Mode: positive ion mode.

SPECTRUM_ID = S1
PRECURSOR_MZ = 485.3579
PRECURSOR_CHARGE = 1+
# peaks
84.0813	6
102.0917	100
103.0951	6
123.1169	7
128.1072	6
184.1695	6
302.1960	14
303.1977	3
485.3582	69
Likely CC1(C)CC(OC(=O)CCC(=O)OC2CC(C)(C)N(CCO)C(C)(C)C2)CC(C)(C)N1CCO (C26H48N2O6, [M+H]+). Confidence 0.72. RT = 90 s.
Fragment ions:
- m/z 485.3582 C26H49N2O6+ precursor
- m/z 302.1960 C15H28NO5+ (*OC(=O)CCC(=O)OC1CC(C)(C)N(CCO)C(C)(C)C1)
- m/z 184.1695 C11H22NO+ (*C1CC(C)(C)N(CCO)C(C)(C)C1)
- m/z 128.1072 C7H14NO+
- m/z 123.1169 C9H15+
- m/z 102.0917 C5H12NO+
- m/z 84.0813 C5H10N+ tetrahydropyridinium (piperidine type)
Chance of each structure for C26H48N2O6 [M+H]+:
- CC1(C)CC(OC(=O)CCC(=O)OC2CC(C)(C)N(CCO)C(C)(C)C2)CC(C)(C)N1CCO: 72%
- CCON1C(C)(C)CC(OC(=O)CCC(=O)OC2CC(C)(C)N(OCC)C(C)(C)C2)CC1(C)C: 4%
- something else: 24%

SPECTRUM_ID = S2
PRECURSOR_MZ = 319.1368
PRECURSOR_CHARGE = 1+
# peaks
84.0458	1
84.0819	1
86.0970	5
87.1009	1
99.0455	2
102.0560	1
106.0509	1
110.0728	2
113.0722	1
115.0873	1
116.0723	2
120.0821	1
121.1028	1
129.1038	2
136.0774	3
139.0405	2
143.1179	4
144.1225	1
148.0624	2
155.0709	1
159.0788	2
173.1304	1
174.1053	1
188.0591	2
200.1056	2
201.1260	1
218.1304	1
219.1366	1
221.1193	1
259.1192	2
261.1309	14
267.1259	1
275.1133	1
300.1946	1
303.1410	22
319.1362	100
Fragments with one fitting formula: 143.1179 C7H15N2O+, 86.0970 C5H12N+. Often a marker: 86.0970 (leucine or isoleucine immonium); isomers are possible. RT = 83 s

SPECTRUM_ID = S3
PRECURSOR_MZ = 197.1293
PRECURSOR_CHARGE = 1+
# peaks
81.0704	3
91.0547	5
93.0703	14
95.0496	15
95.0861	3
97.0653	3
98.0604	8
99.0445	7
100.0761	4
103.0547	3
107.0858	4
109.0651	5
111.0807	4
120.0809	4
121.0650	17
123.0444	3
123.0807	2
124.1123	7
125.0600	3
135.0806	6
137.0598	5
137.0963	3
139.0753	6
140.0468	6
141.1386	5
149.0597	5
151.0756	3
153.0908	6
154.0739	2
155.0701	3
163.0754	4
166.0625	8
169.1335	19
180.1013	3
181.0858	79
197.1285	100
Tentative composition C10H17N2O2+. RT = 88 s

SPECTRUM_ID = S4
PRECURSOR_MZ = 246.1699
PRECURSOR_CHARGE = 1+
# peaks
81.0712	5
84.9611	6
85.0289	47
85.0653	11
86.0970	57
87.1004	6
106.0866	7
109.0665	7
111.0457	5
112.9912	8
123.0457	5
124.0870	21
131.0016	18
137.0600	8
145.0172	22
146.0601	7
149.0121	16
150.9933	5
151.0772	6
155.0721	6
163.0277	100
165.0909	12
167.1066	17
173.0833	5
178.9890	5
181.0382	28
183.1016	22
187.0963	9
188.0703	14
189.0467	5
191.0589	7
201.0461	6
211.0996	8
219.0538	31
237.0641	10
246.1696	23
Tentative composition C12H24NO4+. Some main peaks are unassigned, so the spectrum may be mixed. RT = 89 s

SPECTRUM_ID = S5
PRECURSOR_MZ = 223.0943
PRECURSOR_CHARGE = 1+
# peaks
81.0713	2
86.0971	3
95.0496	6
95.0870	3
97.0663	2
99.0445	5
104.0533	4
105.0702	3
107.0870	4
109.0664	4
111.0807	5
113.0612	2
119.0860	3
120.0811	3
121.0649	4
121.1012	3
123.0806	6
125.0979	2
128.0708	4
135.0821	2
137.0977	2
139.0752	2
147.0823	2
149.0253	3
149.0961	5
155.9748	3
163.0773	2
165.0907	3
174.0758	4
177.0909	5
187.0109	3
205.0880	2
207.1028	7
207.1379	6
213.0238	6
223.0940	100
Fragments with one fitting formula: 128.0708 C6H10NO2+, 123.0806 C8H11O+, 121.1012 C9H13+, 120.0811 C8H10N+, 111.0807 C7H11O+, 99.0445 C5H7O2+, 95.0496 C6H7O+, 86.0971 C5H12N+. Often a marker: 120.0811 (phenylalanine immonium), 86.0971 (leucine or isoleucine immonium); isomers are possible. RT = 88 s

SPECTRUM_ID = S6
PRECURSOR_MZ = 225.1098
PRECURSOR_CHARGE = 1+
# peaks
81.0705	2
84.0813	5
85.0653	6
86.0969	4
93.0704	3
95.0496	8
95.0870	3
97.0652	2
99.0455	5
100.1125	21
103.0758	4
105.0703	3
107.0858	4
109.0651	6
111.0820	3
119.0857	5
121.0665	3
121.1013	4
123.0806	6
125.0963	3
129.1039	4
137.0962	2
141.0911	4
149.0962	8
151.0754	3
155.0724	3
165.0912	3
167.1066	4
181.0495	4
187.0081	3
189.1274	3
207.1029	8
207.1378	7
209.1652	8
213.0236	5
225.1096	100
Fragments with one fitting formula: 141.0911 C8H13O2+, 125.0963 C8H13O+, 103.0758 C5H11O2+, 97.0652 C6H9O+, 86.0969 C5H12N+, 85.0653 C5H9O+, 84.0813 C5H10N+, 81.0705 C6H9+. Often a marker: 86.0969 (leucine or isoleucine immonium), 84.0813 (lysine or pipecolate immonium); isomers are possible. RT = 85 s

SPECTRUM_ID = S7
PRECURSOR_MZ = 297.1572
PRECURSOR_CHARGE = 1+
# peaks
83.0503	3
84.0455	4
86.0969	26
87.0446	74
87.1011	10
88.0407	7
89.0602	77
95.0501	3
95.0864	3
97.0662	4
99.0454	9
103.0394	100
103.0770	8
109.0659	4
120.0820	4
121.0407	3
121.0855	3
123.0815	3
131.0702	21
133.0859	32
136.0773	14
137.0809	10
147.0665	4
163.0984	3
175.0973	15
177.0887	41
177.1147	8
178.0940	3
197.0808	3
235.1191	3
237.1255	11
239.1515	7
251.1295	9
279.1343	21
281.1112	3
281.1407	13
Reads as magnesium adduct ion (MgC17H23NO2+). Confidence 0.78. RT = 83 s

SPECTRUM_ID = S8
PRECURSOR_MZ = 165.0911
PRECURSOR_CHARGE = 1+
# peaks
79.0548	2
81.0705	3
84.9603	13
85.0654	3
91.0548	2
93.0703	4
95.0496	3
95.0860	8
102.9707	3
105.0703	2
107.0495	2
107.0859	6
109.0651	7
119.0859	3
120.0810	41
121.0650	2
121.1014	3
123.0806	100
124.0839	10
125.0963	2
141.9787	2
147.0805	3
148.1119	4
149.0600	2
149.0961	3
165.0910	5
Neutral losses: C2H2O to 123.0806. Fragments with one fitting formula: 123.0806 C8H11O+, 120.0810 C8H10N+, 109.0651 C7H9O+, 107.0859 C8H11+, 95.0860 C7H11+. Often a marker: 120.0810 (phenylalanine immonium); isomers are possible. RT = 79 s

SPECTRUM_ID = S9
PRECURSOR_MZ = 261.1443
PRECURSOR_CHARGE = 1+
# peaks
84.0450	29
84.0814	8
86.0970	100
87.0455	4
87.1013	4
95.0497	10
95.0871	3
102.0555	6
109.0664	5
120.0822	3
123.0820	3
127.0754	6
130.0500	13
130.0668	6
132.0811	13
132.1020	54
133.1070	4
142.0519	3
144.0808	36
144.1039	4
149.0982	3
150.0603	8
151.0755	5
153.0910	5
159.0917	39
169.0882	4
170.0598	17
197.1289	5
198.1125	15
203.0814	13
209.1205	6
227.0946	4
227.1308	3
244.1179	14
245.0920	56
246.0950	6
Neutral losses: NH3 to 244.1179, C5H7NO3 to 132.1020. Fragments with one fitting formula: 132.1020 C6H14NO2+, 132.0811 C9H10N+, 130.0500 C5H8NO3+, 127.0754 C7H11O2+, 102.0555 C4H8NO2+, 95.0497 C6H7O+, 86.0970 C5H12N+, 84.0814 C5H10N+, 84.0450 C4H6NO+. Often a marker: 86.0970 (leucine or isoleucine immonium), 84.0450 (glutamate or glutamine fragment); isomers are possible. RT = 79 s

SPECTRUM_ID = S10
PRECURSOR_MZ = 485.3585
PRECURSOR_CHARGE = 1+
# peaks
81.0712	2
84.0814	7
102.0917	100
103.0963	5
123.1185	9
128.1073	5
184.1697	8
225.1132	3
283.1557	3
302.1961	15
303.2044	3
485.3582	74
Likely CC1(C)CC(OC(=O)CCC(=O)OC2CC(C)(C)N(CCO)C(C)(C)C2)CC(C)(C)N1CCO (C26H48N2O6, [M+H]+). Confidence 0.72. RT = 84 s.
Fragment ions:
- m/z 485.3582 C26H49N2O6+ precursor
- m/z 302.1961 C15H28NO5+ (*OC(=O)CCC(=O)OC1CC(C)(C)N(CCO)C(C)(C)C1)
- m/z 184.1697 C11H22NO+ (*C1CC(C)(C)N(CCO)C(C)(C)C1)
- m/z 128.1073 C7H14NO+
- m/z 102.0917 C5H12NO+
- m/z 84.0814 C5H10N+ tetrahydropyridinium (piperidine type)
Chance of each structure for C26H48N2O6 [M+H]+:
- CC1(C)CC(OC(=O)CCC(=O)OC2CC(C)(C)N(CCO)C(C)(C)C2)CC(C)(C)N1CCO: 72%
- CCON1C(C)(C)CC(OC(=O)CCC(=O)OC2CC(C)(C)N(OCC)C(C)(C)C2)CC1(C)C: 4%
- something else: 24%

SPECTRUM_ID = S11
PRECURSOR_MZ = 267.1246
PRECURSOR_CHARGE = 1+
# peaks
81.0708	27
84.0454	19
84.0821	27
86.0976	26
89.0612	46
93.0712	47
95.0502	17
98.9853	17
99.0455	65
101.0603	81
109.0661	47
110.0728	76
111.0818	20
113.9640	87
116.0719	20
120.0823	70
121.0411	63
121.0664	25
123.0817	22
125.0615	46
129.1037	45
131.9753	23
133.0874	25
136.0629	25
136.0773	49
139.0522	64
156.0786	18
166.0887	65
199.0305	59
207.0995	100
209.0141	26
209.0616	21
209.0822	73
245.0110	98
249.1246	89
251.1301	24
Neutral losses: C6H10O4 to 121.0664. Fragments with one fitting formula: 101.0603 C5H9O2+. RT = 80 s

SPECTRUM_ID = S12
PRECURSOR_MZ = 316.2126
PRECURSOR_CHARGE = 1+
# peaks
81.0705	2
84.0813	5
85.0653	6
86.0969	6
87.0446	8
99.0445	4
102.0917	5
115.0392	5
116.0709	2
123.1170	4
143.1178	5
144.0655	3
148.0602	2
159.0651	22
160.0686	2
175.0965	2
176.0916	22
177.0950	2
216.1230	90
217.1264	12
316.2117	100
[M+H]+ of C16H29NO5; best candidate, uncertain: COC(=O)CCC(=O)OCCN1C(C)(C)CC(O)CC1(C)C. Confidence 0.64. RT = 87 s.
Fragment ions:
- m/z 316.2117 C16H30NO5+ precursor
- m/z 216.1230 C10H18NO4+
- m/z 176.0916 C7H14NO4+
- m/z 159.0651 C7H11O4+
- m/z 123.1170 C9H15+
- m/z 115.0392 C5H7O3+
- m/z 102.0917 C5H12NO+
- m/z 99.0445 C5H7O2+
- m/z 87.0446 C4H7O2+
- m/z 86.0969 C5H12N+
- m/z 85.0653 C5H9O+
- m/z 84.0813 C5H10N+
Chance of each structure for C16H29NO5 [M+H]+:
- COC(=O)CCC(=O)OCCN1C(C)(C)CC(O)CC1(C)C: 64%
- C=C(CC(=O)OC)OOCCN1C(C)(C)CC(O)CC1(C)C: 6%
- COC(=O)CCC(=O)OCCN1C(C)(C)CCC(O)C1(C)C: 3%
- something else: 27%

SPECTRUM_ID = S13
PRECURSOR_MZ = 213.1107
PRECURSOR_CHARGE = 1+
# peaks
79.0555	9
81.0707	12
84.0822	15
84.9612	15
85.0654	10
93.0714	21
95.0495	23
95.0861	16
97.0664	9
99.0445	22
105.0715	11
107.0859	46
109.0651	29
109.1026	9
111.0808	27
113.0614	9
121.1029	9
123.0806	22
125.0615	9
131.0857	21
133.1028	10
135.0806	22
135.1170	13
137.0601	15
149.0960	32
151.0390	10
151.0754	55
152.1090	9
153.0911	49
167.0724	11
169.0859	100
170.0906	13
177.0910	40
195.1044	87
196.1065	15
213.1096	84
Neutral losses: CH2O2 + H2O to 149.0960. Fragments with one fitting formula: 135.1170 C10H15+, 135.0806 C9H11O+, 123.0806 C8H11O+, 111.0808 C7H11O+, 109.0651 C7H9O+, 107.0859 C8H11+, 99.0445 C5H7O2+, 95.0495 C6H7O+, 85.0654 C5H9O+. RT = 81 s

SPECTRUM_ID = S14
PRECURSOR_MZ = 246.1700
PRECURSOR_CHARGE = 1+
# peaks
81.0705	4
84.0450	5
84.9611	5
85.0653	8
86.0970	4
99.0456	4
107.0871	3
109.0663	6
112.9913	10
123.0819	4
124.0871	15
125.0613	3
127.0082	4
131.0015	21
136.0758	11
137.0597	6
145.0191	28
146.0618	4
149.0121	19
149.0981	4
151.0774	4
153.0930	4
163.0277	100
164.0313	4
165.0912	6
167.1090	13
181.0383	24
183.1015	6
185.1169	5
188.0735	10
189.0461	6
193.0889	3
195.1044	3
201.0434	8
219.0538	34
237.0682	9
Tentative composition C12H24NO4+. Some main peaks are unassigned, so the spectrum may be mixed. RT = 83 s

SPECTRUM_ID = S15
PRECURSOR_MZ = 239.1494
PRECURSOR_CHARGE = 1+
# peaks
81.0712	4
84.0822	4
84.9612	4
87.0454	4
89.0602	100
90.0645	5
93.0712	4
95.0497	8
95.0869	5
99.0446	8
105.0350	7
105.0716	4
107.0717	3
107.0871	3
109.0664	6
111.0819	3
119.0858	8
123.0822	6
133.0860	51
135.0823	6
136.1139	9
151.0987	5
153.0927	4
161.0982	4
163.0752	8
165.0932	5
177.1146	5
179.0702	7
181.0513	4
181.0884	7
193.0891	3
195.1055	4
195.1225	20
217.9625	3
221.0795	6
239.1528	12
C10H23O6+; most likely C10H22O6 as [M+H]+. No structure assigned. Confidence 0.83. RT = 79 s.
Fragment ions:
- m/z 195.1225 C8H19O5+
- m/z 133.0860 C6H13O3+
- m/z 119.0858 C9H11+
- m/z 99.0446 C5H7O2+
- m/z 95.0497 C6H7O+
- m/z 89.0602 C4H9O2+
Chance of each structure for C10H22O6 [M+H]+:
- pentaethylene glycol, OCCOCCOCCOCCOCCO: 43%
- something else: 57%

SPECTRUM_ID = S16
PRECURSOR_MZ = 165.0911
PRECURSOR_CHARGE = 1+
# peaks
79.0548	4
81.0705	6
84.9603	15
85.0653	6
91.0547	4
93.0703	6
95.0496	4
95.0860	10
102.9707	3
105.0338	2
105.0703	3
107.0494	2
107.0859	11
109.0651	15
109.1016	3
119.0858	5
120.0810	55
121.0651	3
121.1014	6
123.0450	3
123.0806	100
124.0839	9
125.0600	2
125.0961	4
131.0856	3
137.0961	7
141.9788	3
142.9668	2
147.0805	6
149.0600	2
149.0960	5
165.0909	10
Neutral losses: C2H2O to 123.0806. Fragments with one fitting formula: 137.0961 C9H13O+, 123.0806 C8H11O+, 121.1014 C9H13+, 120.0810 C8H10N+, 119.0858 C9H11+, 109.0651 C7H9O+, 107.0859 C8H11+, 95.0860 C7H11+, 93.0703 C7H9+, 85.0653 C5H9O+, 81.0705 C6H9+. Often a marker: 120.0810 (phenylalanine immonium); isomers are possible. RT = 85 s

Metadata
Organism: Homo sapiens
Mass spectrometer: Q Exactive
Preparation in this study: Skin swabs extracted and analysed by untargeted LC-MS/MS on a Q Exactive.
This injection: material: skin swab
Title: MS Person Group 2
